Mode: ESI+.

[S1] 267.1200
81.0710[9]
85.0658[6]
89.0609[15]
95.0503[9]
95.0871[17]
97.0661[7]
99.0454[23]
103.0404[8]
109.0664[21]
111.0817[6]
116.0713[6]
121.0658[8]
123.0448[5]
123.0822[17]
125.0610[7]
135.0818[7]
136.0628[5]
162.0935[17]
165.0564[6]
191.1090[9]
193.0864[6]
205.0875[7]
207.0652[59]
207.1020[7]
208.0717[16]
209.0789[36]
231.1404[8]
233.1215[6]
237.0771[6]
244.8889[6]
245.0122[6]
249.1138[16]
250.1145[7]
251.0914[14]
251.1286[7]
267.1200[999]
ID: Tentative composition C12H20NaO5+. A better scan would help confirm this. It comes off at 73 s.

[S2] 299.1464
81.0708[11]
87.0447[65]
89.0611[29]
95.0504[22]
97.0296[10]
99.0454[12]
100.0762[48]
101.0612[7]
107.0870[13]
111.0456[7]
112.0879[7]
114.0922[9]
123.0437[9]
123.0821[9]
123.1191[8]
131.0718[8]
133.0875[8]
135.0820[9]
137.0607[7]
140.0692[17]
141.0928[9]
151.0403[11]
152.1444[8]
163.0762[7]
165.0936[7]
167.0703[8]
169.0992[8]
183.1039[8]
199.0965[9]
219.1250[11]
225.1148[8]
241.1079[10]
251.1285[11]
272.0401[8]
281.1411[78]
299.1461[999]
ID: Low-mass fragments fit 100.0762 C5H10NO+, 87.0447 C4H7O2+. It comes off at 73 s.

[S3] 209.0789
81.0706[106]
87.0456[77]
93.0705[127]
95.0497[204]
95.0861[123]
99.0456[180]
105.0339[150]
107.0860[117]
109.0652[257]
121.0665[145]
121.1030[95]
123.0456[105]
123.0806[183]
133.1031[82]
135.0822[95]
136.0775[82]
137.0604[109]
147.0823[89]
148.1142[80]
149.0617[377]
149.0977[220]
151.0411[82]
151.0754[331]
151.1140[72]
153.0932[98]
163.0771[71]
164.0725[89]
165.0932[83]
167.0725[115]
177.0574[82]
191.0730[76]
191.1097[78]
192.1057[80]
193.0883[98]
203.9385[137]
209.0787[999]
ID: Tentative composition C9H14NaO4+. This spectrum alone may not be enough to confirm it. It comes off at 73 s.

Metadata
Study organism: Homo sapiens
MS platform: Q Exactive
Study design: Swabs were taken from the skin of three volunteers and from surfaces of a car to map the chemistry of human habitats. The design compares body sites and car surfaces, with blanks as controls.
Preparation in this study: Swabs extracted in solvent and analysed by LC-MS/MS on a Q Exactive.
Area: passenger
Material: car surface swab
Data set: MS Group 3 through 3
